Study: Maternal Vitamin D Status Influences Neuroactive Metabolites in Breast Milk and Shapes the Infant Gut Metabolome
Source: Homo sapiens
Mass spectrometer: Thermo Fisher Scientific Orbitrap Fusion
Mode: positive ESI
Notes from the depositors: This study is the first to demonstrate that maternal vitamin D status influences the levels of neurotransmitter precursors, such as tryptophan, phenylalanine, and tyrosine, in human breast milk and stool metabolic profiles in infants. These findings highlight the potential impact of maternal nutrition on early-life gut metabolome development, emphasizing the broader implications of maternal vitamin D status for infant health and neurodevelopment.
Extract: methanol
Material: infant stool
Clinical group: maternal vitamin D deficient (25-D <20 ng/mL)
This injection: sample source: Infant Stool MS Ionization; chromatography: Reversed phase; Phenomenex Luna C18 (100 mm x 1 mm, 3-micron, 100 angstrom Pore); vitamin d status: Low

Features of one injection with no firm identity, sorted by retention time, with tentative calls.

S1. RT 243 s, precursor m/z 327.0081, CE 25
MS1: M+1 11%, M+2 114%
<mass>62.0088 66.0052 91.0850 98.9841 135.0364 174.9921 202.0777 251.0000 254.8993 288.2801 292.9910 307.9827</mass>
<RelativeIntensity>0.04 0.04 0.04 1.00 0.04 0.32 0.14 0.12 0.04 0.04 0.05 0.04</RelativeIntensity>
Ion formula probably C9H19Cl3O4P+.
Possible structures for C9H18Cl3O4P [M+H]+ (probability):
  21% Tris(2-chloropropyl) phosphate, CC(Cl)COP(=O)(OCC(C)Cl)OCC(C)Cl
  17% Tris(1-chloro-2-propyl)phosphate, CC(CCl)OP(=O)(OC(C)CCl)OC(C)CCl
  6% bis(1-chloropropan-2-yl) 2-chloropropyl phosphate, CC(Cl)COP(=O)(OC(C)CCl)OC(C)CCl
  4% 1-chloropropan-2-yl bis(2-chloropropyl) phosphate, CC(Cl)COP(=O)(OCC(C)Cl)OC(C)CCl
  4% Tris(3-chloropropyl) phosphate, O=P(OCCCCl)(OCCCCl)OCCCCl
  48% not listed

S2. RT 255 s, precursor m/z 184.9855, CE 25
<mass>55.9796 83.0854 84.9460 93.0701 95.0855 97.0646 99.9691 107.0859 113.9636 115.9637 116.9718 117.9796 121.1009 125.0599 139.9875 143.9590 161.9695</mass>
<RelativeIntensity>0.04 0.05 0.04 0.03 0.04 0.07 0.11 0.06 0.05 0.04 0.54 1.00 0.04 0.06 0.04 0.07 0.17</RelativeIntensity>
Likely inorganic or metal-containing ion.

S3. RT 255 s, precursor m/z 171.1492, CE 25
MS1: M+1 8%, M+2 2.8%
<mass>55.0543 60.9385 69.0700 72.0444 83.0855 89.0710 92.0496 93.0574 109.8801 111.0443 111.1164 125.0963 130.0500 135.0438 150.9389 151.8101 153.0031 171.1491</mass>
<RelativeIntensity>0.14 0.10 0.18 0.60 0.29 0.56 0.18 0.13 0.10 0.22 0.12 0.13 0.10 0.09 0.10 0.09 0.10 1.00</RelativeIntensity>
Ion C9H19N2O+, likely [M+H]+ of C9H18N2O; structure open.
Assigned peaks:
  55.0543 C4H7+
  69.0700 C5H9+
  72.0444 C3H6NO+
  83.0855 C6H11+
  89.0710 C3H9N2O+
  92.0496 C6H6N+
  93.0574 C6H7N+•
  111.1164 C8H15+
  125.0963 C8H13O+
  171.1491 precursor

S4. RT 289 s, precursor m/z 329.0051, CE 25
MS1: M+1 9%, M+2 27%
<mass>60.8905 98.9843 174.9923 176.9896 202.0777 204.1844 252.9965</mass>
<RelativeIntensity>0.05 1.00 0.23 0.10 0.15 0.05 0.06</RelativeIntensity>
Ion formula probably C9H19Cl3O4P+. The selected precursor is its M+2 isotope peak.

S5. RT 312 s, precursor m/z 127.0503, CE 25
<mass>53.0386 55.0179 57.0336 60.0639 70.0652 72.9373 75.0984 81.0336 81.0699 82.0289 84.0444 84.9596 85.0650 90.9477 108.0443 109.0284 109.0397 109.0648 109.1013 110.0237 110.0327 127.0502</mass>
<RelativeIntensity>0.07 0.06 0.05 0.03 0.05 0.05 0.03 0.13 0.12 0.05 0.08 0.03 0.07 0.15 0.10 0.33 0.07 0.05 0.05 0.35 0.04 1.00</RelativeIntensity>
Tentatively Thymine, Cc1cnc(O)nc1O or a related isomer (C5H6N2O2, [M+H]+). The spectrum may be mixed.

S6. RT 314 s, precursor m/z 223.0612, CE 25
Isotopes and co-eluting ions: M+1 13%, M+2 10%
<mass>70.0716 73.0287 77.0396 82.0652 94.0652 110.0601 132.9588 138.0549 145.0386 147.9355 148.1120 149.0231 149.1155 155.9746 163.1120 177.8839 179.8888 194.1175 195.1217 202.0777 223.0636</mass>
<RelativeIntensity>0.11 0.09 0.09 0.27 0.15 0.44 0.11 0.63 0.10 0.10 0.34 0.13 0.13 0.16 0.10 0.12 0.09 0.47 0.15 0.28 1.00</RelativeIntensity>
By mass alone: 94.0652 C6H8N+, 82.0652 C5H8N+, 73.0287 C3H5O2+.

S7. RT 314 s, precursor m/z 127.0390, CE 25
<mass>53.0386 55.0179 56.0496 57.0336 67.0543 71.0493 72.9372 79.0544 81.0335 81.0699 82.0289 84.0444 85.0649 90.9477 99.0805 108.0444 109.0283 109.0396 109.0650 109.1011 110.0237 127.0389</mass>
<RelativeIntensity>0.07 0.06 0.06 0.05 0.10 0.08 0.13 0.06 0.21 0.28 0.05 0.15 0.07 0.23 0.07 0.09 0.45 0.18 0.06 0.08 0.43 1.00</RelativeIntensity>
Ion formula probably C6H7O3+. The spectrum may be mixed.

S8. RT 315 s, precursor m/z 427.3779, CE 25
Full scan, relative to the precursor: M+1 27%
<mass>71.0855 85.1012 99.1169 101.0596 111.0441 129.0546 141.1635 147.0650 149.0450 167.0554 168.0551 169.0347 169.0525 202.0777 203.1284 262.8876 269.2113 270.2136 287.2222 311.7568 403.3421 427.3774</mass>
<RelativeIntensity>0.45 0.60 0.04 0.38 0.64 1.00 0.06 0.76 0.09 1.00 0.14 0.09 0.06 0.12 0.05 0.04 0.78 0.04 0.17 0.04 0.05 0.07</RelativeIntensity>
Ion C26H51O4+, likely [M+H]+ of C26H50O4; structure open. Class: Fatty Acyls.
Possible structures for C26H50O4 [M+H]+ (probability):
  21% bis(8-methylnonyl) hexanedioate, CC(C)CCCCCCCOC(=O)CCCCC(=O)OCCCCCCCC(C)C
  5% didecyl hexanedioate, CCCCCCCCCCOC(=O)CCCCC(=O)OCCCCCCCCCC
  4% CC(C)CCCC(C)CCOC(=O)CCCCC(=O)OCCC(C)CCCC(C)C (in silico)
  4% bis(5-methyl-2-propan-2-ylhexyl) hexanedioate, CC(C)CCC(COC(=O)CCCCC(=O)OCC(CCC(C)C)C(C)C)C(C)C
  4% bis(2-ethyloctyl) hexanedioate, CCCCCCC(CC)COC(=O)CCCCC(=O)OCC(CC)CCCCCC
  62% not listed
Assigned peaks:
  71.0855 C5H11+
  85.1012 C6H13+
  101.0596 C5H9O2+
  111.0441 C6H7O2+
  129.0546 C6H9O3+
  141.1635 C10H21+
  147.0650 C6H11O4+
  203.1284 C10H19O4+
  269.2113 C16H29O3+
  287.2222 C16H31O4+
  427.3774 precursor

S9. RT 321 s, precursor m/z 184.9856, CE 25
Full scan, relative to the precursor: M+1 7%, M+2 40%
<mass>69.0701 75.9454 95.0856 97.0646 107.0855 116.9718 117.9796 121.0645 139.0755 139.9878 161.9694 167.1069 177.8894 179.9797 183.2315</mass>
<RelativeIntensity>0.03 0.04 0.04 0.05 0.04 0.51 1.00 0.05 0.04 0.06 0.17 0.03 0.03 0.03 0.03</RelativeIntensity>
Likely inorganic or metal-containing ion.

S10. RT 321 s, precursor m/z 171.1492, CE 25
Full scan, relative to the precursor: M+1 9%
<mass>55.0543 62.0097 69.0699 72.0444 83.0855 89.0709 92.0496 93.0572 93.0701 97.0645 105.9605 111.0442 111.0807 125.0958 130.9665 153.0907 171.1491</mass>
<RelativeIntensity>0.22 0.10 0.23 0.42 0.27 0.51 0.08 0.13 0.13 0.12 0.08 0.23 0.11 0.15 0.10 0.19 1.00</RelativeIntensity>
Tentatively 3-Cyclohexyl-1,1-dimethylurea, CN(C)C(=O)NC1CCCCC1 or a related isomer (C9H18N2O, [M+H]+).
Possible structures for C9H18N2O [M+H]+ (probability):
  49% 3-Cyclohexyl-1,1-dimethylurea, CN(C)C(=O)NC1CCCCC1
  51% not listed
Assigned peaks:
  55.0543 C4H7+
  69.0699 C5H9+
  72.0444 C3H6NO+
  83.0855 C6H11+
  89.0709 C3H9N2O+
  92.0496 C6H6N+
  93.0572 C6H7N+•
  93.0701 C7H9+
  97.0645 C6H9O+
  111.0807 C7H11O+
  125.0958 C8H13O+
  171.1491 precursor

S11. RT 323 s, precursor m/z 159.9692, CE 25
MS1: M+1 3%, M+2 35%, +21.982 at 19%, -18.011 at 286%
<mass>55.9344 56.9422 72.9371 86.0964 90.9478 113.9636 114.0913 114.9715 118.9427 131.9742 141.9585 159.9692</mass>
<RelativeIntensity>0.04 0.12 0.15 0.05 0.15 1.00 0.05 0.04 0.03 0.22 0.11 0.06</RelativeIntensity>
Likely inorganic or metal-containing ion.

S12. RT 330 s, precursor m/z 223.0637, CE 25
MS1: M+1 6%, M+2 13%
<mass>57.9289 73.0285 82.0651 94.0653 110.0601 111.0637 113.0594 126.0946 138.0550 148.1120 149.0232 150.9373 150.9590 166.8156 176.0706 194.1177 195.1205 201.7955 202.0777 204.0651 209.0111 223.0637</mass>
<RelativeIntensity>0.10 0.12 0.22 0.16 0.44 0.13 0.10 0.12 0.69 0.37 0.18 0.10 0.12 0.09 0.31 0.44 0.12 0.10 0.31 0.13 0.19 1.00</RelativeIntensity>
By mass alone: 113.0594 C6H9O2+, 110.0601 C6H8NO+, 94.0653 C6H8N+, 82.0651 C5H8N+, 73.0285 C3H5O2+.

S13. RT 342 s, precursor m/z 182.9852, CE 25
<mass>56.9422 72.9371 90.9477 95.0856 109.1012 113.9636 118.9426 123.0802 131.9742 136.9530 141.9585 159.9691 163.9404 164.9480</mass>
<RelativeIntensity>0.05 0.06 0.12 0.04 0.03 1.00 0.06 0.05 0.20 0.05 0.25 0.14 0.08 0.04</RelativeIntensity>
Likely inorganic or metal-containing ion. The spectrum may be mixed.

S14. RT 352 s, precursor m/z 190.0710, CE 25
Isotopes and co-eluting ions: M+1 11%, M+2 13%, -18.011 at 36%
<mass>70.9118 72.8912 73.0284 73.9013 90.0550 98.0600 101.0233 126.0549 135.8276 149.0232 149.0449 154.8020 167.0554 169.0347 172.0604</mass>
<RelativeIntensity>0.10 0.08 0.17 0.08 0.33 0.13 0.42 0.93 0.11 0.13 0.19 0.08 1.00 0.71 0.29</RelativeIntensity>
Ion formula probably C7H12NO5+.
Possible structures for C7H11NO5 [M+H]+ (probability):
  39% 4-(1-carboxyethylamino)-4-oxobutanoic acid, CC(NC(=O)CCC(=O)O)C(=O)O
  5% AminoDHQ, NC1CC(O)(C(=O)O)CC(=O)C1O
  3% 3-(1-carboxyethylamino)-2-methyl-3-oxopropanoic acid, CC(NC(=O)C(C)C(=O)O)C(=O)O
  53% not listed
Assigned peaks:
  73.0284 C3H5O2+
  90.0550 C3H8NO2+
  98.0600 C5H8NO+
  101.0233 C4H5O3+
  126.0549 C6H8NO2+
  149.0449 C5H9O5+
  172.0604 C7H10NO4+

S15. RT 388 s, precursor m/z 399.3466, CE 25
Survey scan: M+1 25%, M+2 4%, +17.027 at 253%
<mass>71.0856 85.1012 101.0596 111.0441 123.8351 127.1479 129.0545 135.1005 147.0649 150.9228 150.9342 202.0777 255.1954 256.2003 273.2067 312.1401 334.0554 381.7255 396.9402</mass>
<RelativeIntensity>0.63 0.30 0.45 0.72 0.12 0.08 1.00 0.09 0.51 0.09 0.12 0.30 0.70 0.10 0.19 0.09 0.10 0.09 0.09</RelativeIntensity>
Ion C24H47O4+, likely [M+H]+ of C24H46O4; structure open. Class: Fatty Acyls.
Possible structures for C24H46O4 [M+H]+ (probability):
  21% bis(7-methyloctyl) hexanedioate, CC(C)CCCCCCOC(=O)CCCCC(=O)OCCCCCCC(C)C
  5% bis(3,5,5-trimethylhexyl) hexanedioate, CC(CCOC(=O)CCCCC(=O)OCCC(C)CC(C)(C)C)CC(C)(C)C
  74% not listed
Assigned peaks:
  71.0856 C5H11+
  85.1012 C6H13+
  101.0596 C5H9O2+
  111.0441 C6H7O2+
  127.1479 C9H19+
  129.0545 C6H9O3+
  135.1005 C6H15O3+
  147.0649 C6H11O4+
  255.1954 C15H27O3+
  273.2067 C15H29O4+

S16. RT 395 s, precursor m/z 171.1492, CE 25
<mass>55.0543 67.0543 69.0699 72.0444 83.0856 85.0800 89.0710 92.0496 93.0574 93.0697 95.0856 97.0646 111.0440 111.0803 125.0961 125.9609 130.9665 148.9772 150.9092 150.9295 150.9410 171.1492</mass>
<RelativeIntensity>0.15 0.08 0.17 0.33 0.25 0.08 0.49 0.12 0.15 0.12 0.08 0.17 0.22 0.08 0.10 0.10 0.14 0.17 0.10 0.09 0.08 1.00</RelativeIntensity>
Ion formula probably C9H19N2O+. The spectrum may be mixed.
Assigned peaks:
  55.0543 C4H7+
  67.0543 C5H7+
  69.0699 C5H9+
  72.0444 C3H6NO+
  83.0856 C6H11+
  89.0710 C3H9N2O+
  92.0496 C6H6N+
  93.0574 C6H7N+•
  93.0697 C7H9+
  95.0856 C7H11+
  97.0646 C6H9O+
  111.0803 C7H11O+
  125.0961 C8H13O+
  171.1492 precursor

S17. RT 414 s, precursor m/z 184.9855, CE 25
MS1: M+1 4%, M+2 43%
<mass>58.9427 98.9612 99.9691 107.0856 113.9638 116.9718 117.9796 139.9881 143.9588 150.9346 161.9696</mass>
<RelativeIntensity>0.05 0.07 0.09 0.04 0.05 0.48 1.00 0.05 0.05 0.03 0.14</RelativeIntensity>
Likely inorganic or metal-containing ion.

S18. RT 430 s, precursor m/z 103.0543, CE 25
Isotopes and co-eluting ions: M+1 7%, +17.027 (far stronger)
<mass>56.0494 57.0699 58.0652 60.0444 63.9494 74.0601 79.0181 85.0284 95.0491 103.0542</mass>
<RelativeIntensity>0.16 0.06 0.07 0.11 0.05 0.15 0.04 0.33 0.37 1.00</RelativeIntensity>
Ion formula probably C8H7+. May be an in-source fragment.

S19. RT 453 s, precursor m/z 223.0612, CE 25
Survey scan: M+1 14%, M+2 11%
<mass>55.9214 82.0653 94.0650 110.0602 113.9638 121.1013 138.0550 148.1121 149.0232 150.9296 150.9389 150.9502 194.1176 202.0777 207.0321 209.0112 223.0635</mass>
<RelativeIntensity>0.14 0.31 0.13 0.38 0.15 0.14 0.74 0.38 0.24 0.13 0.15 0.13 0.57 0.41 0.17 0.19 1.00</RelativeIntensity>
By mass alone: 94.0650 C6H8N+.

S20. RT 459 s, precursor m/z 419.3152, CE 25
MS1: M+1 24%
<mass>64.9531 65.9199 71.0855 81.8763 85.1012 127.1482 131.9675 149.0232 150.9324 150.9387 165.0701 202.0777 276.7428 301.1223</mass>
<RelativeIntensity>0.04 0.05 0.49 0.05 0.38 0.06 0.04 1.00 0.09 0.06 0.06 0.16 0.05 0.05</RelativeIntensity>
Likely Diisononyl phthalate, CC(C)CCCCCCOC(=O)c1ccccc1C(=O)OCCCCCCC(C)C or a close isomer (C26H42O4, [M+H]+). Class: Benzene and substituted derivatives.
Possible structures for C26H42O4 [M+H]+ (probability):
  20% Diisononyl phthalate, CC(C)CCCCCCOC(=O)c1ccccc1C(=O)OCCCCCCC(C)C
  9% Bis(3,5,5-trimethylhexyl) phthalate, CC(CCOC(=O)c1ccccc1C(=O)OCCC(C)CC(C)(C)C)CC(C)(C)C
  5% bis(2,4-dimethylheptyl) benzene-1,2-dicarboxylate, CCCC(C)CC(C)COC(=O)c1ccccc1C(=O)OCC(C)CC(C)CCC
  4% Dinonyl phthalate, CCCCCCCCCOC(=O)c1ccccc1C(=O)OCCCCCCCCC
  62% not listed
Assigned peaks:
  71.0855 C5H11+
  85.1012 C6H13+
  127.1482 C9H19+
  149.0232 C8H5O3+
  165.0701 C13H9+

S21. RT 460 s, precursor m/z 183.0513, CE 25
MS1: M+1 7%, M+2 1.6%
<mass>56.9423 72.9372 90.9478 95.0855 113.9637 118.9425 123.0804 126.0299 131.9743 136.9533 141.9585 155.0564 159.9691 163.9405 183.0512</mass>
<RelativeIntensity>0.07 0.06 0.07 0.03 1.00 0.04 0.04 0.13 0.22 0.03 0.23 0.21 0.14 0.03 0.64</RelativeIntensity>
Ion formula probably C6H7N4O3+. A better scan would help confirm this. Some main peaks are unassigned, so the spectrum may be mixed.

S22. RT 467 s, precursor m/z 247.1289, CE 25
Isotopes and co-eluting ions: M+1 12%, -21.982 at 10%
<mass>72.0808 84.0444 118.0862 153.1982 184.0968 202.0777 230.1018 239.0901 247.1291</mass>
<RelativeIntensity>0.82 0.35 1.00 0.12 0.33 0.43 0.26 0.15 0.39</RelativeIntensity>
[M+H]+ of C10H18N2O5; best candidate, uncertain: gamma-glutamylvaline, CC(C)C(NC(=O)CCC(N)C(=O)O)C(=O)O. Class: Carboxylic acids and derivatives.
Possible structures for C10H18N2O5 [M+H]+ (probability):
  56% gamma-glutamylvaline, CC(C)C(NC(=O)CCC(N)C(=O)O)C(=O)O
  4% 2-amino-5-[[(1S)-1-carboxybutyl]amino]-5-oxopentanoic acid, CCCC(NC(=O)CCC(N)C(=O)O)C(=O)O
  40% not listed
Assigned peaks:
  72.0808 C4H10N+
  84.0444 C4H6NO+
  118.0862 C5H12NO2+
  184.0968 C9H14NO3+
  230.1018 C10H16NO5+
  247.1291 precursor
